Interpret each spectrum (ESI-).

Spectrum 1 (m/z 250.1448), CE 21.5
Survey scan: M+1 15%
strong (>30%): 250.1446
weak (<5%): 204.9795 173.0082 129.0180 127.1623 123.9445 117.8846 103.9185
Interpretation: Likely inorganic or metal-containing ion. This scan alone may not settle the call. (p = 0.78). Retention time: 138 s.

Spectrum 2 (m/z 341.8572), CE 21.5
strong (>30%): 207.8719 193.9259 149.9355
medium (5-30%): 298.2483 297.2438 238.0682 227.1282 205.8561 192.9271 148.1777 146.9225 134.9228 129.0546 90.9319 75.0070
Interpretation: Likely inorganic or metal-containing ion. (p = 0.80). Retention time: 137 s.

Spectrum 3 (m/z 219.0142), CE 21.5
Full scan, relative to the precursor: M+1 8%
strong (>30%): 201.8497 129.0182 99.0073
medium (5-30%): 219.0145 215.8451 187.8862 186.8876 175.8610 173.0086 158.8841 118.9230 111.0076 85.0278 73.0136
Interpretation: Tentative composition C7H7O8-. Retention time: 140 s.

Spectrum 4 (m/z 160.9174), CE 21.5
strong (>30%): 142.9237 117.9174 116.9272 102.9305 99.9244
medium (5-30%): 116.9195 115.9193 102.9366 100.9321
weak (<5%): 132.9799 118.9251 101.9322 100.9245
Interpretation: Likely inorganic or metal-containing ion. (p = 0.80) The spectrum may be mixed. Retention time: 139 s.

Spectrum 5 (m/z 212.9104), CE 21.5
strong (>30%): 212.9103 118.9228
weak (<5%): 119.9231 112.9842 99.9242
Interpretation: Likely inorganic or metal-containing ion. (p = 0.80). Retention time: 143 s.

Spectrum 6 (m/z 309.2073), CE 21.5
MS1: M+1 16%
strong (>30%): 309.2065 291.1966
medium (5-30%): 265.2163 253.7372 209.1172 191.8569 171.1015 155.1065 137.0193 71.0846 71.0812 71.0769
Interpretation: Ion C18H29O4-, likely [M-H]- of C18H30O4; structure open. Retention time: 141 s.

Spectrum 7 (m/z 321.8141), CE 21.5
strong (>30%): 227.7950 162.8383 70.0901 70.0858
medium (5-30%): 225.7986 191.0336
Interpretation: Likely inorganic or metal-containing ion. This scan alone may not settle the call. (p = 0.78). Retention time: 138 s.

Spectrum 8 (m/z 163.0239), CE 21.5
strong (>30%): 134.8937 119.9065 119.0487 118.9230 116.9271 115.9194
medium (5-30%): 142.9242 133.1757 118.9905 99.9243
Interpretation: Likely inorganic or metal-containing ion. (p = 0.80) The spectrum may be mixed. Retention time: 139 s.

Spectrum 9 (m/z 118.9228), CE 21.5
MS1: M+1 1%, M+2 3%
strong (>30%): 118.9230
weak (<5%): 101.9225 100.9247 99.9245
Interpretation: Likely inorganic or metal-containing ion. (p = 0.80). Retention time: 141 s.

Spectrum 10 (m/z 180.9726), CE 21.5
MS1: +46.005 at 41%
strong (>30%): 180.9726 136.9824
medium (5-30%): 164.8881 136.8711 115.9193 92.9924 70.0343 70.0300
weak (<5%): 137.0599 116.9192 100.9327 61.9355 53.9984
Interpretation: Likely inorganic or metal-containing ion. (p = 0.80). Retention time: 140 s.

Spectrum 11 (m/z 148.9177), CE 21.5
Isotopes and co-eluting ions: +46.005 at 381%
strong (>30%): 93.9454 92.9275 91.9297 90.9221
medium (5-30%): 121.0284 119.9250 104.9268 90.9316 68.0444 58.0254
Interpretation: Likely inorganic or metal-containing ion. (p = 0.80). Retention time: 138 s.

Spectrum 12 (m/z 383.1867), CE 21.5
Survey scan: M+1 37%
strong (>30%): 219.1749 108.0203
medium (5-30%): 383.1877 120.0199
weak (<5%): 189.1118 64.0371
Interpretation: Tentative composition C23H27O5-. (p = 0.78). Retention time: 141 s.
Peak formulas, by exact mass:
- 219.1749 C15H23O-
- 383.1877 C23H27O5- (precursor)

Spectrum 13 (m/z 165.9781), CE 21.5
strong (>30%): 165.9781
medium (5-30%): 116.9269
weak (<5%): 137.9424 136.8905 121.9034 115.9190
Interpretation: Likely inorganic or metal-containing ion. (p = 0.80). Retention time: 137 s.

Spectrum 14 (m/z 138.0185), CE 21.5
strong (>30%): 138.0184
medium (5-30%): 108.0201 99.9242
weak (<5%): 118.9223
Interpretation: Likely inorganic or metal-containing ion. This scan alone may not settle the call. (p = 0.78). Retention time: 140 s.

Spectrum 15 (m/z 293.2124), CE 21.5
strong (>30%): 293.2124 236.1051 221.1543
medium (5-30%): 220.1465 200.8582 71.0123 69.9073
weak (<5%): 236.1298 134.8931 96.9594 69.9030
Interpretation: Tentative composition C18H29O3-. Another ion of the same compound would help confirm this. The spectrum may be mixed. Retention time: 141 s.

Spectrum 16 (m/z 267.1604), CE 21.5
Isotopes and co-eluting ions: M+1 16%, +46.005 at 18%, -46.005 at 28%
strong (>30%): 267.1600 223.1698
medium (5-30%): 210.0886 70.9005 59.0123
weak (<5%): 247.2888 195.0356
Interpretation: Composition C15H23O4-; not identified further. This scan alone may not settle the call. Retention time: 139 s.

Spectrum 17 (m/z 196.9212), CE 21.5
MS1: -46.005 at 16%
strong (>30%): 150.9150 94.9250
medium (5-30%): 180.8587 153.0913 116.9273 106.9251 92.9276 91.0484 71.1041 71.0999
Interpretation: Likely inorganic or metal-containing ion. (p = 0.80). Retention time: 142 s.

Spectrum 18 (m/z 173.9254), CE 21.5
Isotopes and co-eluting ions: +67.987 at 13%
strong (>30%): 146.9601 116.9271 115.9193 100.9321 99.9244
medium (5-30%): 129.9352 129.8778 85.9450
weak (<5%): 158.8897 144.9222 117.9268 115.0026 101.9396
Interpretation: Likely inorganic or metal-containing ion. (p = 0.80). Retention time: 139 s.

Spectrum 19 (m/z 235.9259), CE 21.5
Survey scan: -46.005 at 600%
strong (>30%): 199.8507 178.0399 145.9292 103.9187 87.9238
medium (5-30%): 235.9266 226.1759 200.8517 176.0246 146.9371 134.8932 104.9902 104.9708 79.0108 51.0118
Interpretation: Likely inorganic or metal-containing ion. (p = 0.80). Retention time: 138 s.

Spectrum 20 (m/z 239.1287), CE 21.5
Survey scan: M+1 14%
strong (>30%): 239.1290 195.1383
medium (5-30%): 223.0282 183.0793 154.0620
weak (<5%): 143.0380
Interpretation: Ion C13H19O4-, likely [M-H]- of C13H20O4; structure open. This scan alone may not settle the call. (p = 0.92). Retention time: 140 s.
Possible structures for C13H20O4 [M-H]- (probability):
- CC(C)CC(=O)C1=C(O)C(CC(C)C)OC1=O, p=6%
- CC(C)(C)C(=O)C1(O)OC(=O)C=C1C(C)(C)C (in silico), p=6%
- something else, p=88%
Peak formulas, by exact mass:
- 195.1383 C12H19O2- (CO2 lost)
- 239.1290 C13H19O4- (precursor)

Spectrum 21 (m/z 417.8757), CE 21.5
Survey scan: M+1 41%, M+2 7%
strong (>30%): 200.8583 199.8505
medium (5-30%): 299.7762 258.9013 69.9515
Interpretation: Likely inorganic or metal-containing ion. (p = 0.80). Retention time: 138 s.

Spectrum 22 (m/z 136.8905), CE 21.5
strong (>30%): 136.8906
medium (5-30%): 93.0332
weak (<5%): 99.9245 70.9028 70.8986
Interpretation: Likely inorganic or metal-containing ion. This scan alone may not settle the call. (p = 0.78). Retention time: 143 s.

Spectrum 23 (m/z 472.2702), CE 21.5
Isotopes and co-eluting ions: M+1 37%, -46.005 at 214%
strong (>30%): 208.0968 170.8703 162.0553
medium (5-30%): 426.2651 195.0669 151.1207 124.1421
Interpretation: Tentative composition C27H38NO6-. Retention time: 140 s.

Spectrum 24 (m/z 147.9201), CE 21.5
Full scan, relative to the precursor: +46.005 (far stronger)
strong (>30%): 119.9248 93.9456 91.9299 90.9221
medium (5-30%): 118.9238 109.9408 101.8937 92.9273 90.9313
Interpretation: Likely inorganic or metal-containing ion. (p = 0.80). Retention time: 137 s.

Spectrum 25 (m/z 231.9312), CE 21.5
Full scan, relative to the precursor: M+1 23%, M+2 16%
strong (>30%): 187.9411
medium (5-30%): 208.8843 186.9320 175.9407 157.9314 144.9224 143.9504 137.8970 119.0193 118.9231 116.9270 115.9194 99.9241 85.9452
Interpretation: Likely inorganic or metal-containing ion. (p = 0.80). Retention time: 142 s.

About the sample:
Species: Solanum lycopersicum
Instrument: Thermo Q Exactive Plus Orbitrap
Study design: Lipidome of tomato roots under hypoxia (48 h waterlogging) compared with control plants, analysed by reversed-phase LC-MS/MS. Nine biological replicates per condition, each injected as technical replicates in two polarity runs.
This injection: treatment: hypoxia (48 h waterlogging); strain: Moneymaker; extract: isopropanol/chloroform/methanol lipid extraction; method: C30 reversed phase, negative mode; material: roots
Dataset: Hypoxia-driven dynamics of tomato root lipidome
